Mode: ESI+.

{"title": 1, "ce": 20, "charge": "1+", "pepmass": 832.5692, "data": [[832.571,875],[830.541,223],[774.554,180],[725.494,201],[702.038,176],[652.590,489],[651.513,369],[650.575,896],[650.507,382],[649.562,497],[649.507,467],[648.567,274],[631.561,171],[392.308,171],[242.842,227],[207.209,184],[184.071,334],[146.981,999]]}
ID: Likely the lipid PC 38:4 (C46H84NO8P, [M+Na]+). This ion alone may not settle the call. (p = 0.74). It comes off at 16.5 min.
Peak formulas, by exact mass: m/z 146.981 C2H5NaO4P+ | m/z 832.571 C46H84NNaO8P+ (precursor)

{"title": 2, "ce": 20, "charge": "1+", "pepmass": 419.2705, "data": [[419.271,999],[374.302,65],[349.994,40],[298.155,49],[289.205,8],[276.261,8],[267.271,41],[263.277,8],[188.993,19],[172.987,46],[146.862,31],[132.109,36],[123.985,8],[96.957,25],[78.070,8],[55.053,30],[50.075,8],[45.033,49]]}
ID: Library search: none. No confident formula. Small ions: 55.053 C4H7+, 45.033 C2H5O+. It comes off at 16.4 min.

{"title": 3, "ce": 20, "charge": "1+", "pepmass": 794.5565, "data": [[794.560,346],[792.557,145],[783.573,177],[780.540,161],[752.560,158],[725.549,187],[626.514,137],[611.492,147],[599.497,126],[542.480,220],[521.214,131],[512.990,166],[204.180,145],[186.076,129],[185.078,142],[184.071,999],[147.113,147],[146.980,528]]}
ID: Best ion formula, uncertain: C43H82NNaO8P+. This ion alone may not settle the call. (p = 0.83) The spectrum may be mixed. It comes off at 16.4 min.
Peak formulas, by exact mass: m/z 146.980 C2H5NaO4P+ | m/z 780.540 C42H80NNaO8P+ loss of CH2

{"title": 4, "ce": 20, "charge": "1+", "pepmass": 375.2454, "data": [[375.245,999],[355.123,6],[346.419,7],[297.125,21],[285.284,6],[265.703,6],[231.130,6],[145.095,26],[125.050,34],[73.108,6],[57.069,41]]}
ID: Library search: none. No confident formula. Small ions: 145.095 C6H13N2O2+, 57.069 C4H9+. It comes off at 16.5 min.

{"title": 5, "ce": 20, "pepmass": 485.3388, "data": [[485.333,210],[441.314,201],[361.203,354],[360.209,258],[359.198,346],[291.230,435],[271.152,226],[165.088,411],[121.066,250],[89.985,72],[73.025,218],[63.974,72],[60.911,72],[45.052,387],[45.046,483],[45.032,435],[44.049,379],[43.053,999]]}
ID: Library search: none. Candidate ion formulas, none certain: C26H49N2O4S+, score 0.15. Small ions: 45.032 C2H5O+, 44.049 C2H6N+, 43.053 C3H7+. It comes off at 16.5 min.

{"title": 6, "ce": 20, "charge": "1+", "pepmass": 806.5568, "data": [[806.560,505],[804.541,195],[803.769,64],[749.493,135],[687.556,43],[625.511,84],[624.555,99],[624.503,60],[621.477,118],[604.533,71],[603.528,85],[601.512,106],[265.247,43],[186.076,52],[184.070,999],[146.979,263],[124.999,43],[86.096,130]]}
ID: Best ion formula, uncertain: C46H81NO8P+. It comes off at 16.5 min.

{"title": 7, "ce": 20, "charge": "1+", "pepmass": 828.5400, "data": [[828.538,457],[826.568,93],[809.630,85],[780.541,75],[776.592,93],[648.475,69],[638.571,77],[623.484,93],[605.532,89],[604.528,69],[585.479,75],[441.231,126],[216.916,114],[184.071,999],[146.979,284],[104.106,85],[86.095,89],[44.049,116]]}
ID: Likely the lipid PC 40:9 (C48H78NO8P, [M+H]+). This scan alone may not settle the call. (p = 0.79). It comes off at 16.5 min.
Peak formulas, by exact mass: m/z 44.049 C2H6N+ | m/z 86.095 C5H12N+ | m/z 104.106 C5H14NO+ | m/z 184.071 C5H15NO4P+ | m/z 604.528 C38H70NO4+

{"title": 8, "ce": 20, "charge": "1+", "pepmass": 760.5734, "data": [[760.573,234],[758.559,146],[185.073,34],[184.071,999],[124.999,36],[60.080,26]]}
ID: Likely the lipid PC 34:2 (C42H80NO8P, [M+H]+). What was isolated is the M+2 isotope of that ion. (p = 0.81). It comes off at 16.5 min.

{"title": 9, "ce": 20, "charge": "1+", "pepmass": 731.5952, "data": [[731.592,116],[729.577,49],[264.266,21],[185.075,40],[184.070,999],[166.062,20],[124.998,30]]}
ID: Ion formula C41H84N2O6P+; adduct and structure open. Likely class: Sphingolipids. This scan alone may not settle the call. (p = 0.93). It comes off at 16.4 min.
Peak formulas, by exact mass: m/z 184.070 C5H15NO4P+

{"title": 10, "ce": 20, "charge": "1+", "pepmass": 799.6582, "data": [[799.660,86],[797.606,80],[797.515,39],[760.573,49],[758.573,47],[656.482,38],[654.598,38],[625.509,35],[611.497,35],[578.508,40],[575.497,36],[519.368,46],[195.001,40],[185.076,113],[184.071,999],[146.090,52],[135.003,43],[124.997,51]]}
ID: Likely the lipid SM 41:2;O2 (C46H91N2O6P, [M+H]+). (p = 0.75). It comes off at 16.4 min.
Peak formulas, by exact mass: m/z 124.997 C4HN2O3+ | m/z 184.071 C5H15NO4P+ | m/z 799.660 C46H92N2O6P+ (precursor)

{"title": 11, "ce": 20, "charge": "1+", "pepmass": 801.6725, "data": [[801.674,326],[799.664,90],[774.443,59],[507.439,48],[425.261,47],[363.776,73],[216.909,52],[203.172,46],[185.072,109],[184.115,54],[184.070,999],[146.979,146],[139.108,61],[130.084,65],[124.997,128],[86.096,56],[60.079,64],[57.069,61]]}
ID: Best ion formula, uncertain: C46H92N2O6P+. What was isolated is the M+2 isotope of that ion. The spectrum may be mixed. It comes off at 16.4 min.

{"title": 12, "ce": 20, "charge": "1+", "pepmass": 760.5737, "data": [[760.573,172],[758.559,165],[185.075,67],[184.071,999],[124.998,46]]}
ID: A weak lead: PC 34:2, C42H80NO8P, [M+H]+. What was isolated is the M+2 isotope of that ion. (p = 0.69). It comes off at 16.4 min.

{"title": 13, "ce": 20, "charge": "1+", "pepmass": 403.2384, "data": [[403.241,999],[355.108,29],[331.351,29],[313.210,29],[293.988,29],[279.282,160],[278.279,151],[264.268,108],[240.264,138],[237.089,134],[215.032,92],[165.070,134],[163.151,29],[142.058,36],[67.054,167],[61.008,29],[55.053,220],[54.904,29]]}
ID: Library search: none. No confident formula. Small ions: 142.058 C5H8N3O2+, 55.053 C4H7+. It comes off at 16.4 min.

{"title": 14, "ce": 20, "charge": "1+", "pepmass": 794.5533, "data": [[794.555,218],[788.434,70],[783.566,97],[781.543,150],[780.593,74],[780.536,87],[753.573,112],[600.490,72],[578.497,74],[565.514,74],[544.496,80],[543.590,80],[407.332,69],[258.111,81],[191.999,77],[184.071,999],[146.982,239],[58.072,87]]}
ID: Best ion formula, uncertain: C43H82NNaO8P+. This ion alone may not settle the call. (p = 0.67) The spectrum may be mixed. It comes off at 16.4 min.
Peak formulas, by exact mass: m/z 543.590 C39H75+ | m/z 794.555 C43H82NNaO8P+ (precursor)

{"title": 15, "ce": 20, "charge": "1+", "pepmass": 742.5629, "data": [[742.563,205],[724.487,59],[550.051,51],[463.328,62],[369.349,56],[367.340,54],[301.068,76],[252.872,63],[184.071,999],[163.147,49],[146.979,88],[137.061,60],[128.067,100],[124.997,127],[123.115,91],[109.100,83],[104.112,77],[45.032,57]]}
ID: A weak lead: PC O-34:3, C42H80NO7P, [M+H]+. This scan alone may not settle the call. (p = 0.69). It comes off at 16.4 min.
Peak formulas, by exact mass: m/z 45.032 C2H5O+ | m/z 109.100 C8H13+ | m/z 123.115 C9H15+ | m/z 137.061 C8H9O2+ | m/z 163.147 C12H19+ | m/z 184.071 C5H15NO4P+ | m/z 369.349 C27H45+ | m/z 742.563 C42H81NO7P+ (precursor)

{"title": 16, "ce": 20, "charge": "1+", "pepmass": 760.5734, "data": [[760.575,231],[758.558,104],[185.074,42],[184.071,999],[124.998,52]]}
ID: Likely the lipid PC 34:2 (C42H80NO8P, [M+H]+). What was isolated is the M+2 isotope of that ion. (p = 0.84). It comes off at 16.4 min.

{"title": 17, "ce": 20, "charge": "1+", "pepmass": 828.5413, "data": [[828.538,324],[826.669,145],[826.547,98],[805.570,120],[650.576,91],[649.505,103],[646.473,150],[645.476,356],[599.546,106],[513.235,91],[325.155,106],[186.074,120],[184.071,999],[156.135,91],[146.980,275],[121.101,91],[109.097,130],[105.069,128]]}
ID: Likely the lipid PC 40:9 (C48H78NO8P, [M+H]+). This scan alone may not settle the call. (p = 0.83). It comes off at 16.4 min.
Peak formulas, by exact mass: m/z 105.069 C8H9+ | m/z 121.101 C9H13+ | m/z 184.071 C5H15NO4P+ | m/z 513.235 C29H38O6P+

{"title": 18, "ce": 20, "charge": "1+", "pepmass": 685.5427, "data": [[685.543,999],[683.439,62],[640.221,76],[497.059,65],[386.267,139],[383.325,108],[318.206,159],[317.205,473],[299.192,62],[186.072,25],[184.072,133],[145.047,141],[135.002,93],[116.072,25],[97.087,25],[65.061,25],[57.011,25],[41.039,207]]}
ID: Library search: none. No confident formula. Small ions: 116.072 C5H10NO2+, 41.039 C3H5+. It comes off at 16.4 min.

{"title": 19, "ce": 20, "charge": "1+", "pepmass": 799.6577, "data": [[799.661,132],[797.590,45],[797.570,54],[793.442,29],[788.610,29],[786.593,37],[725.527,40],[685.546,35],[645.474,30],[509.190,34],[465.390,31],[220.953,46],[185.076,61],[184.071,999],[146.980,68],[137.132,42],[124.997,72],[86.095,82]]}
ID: Likely formula C46H91N2O6P ([M+H]+, ion C46H92N2O6P+). (p = 0.75). It comes off at 16.4 min.
Peak formulas, by exact mass: m/z 86.095 C5H12N+ | m/z 124.997 C4HN2O3+ | m/z 137.132 C10H17+ | m/z 184.071 C5H15NO4P+ | m/z 799.661 C46H92N2O6P+ (precursor)

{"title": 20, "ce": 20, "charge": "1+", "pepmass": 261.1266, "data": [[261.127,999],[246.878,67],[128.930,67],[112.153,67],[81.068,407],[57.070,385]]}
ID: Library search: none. Candidate ion formulas, none certain: C19H17O+, score 0.77. Assuming C19H17O+: peaks explained: 81.068 C6H9+, 57.070 C4H9+. It comes off at 16.5 min.

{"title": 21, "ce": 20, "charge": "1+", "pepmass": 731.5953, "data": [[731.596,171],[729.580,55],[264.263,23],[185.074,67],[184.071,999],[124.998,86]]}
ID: Ion formula C41H84N2O6P+; adduct and structure open. Likely class: Sphingolipids. This scan alone may not settle the call. (p = 0.91). It comes off at 16.4 min.
Peak formulas, by exact mass: m/z 184.071 C5H15NO4P+ | m/z 731.596 C41H84N2O6P+ (precursor)

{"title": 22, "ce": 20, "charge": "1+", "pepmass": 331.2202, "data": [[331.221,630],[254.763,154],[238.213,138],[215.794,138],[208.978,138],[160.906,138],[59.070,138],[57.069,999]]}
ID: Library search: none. Candidate ion formulas, none certain: C16H31N2O5+, score 0.12. Small ions: 57.069 C4H9+. It comes off at 16.4 min.

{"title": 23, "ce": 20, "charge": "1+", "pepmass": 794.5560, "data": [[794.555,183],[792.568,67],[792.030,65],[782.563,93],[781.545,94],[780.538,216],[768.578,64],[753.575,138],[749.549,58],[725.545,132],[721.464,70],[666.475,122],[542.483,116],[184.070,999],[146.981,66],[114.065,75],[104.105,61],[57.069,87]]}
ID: Best ion formula, uncertain: C43H82NNaO8P+. This ion alone may not settle the call. (p = 0.83) The spectrum may be mixed. It comes off at 16.5 min.
Peak formulas, by exact mass: m/z 57.069 C4H9+ | m/z 104.105 C5H14NO+ | m/z 146.981 C2H5NaO4P+ | m/z 749.549 C42H79NaO7P+ loss of CH3NO | m/z 794.555 C43H82NNaO8P+ (precursor)

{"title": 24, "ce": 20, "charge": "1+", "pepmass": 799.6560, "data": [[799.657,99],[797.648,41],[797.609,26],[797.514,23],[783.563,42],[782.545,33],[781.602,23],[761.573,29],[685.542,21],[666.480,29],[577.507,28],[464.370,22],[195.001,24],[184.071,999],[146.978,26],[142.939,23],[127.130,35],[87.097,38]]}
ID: Best ion formula, uncertain: C46H92N2O6P+. (p = 0.58) The spectrum may be mixed. It comes off at 16.4 min.
Peak formulas, by exact mass: m/z 184.071 C5H15NO4P+ | m/z 799.657 C46H92N2O6P+ (precursor)

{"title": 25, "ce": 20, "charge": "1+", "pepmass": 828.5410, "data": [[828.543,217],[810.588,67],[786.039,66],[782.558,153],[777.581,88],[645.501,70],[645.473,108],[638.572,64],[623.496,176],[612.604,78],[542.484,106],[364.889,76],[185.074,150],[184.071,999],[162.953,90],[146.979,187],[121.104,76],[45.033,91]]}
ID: Likely the lipid PC 40:9 (C48H78NO8P, [M+H]+). This scan alone may not settle the call. (p = 0.83). It comes off at 16.4 min.
Peak formulas, by exact mass: m/z 45.033 C2H5O+ | m/z 184.071 C5H15NO4P+ | m/z 828.543 C48H79NO8P+ (precursor)

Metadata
Organism: Homo sapiens
Acquired on: Bruker TIMS tof MS
Extract: untreated raw urine
Material: urine
This injection: factor: Metabolite peak Area; sample source: Urine; chromatography: Reversed phase; Bruker Intensity Solo 1.8 C18-2 (2.1 × 100 mm 1.8 μm 90 Å)
Data set: Evaluation of FASP protocol for a mass spectrometry based multiomics analysis of urine sample
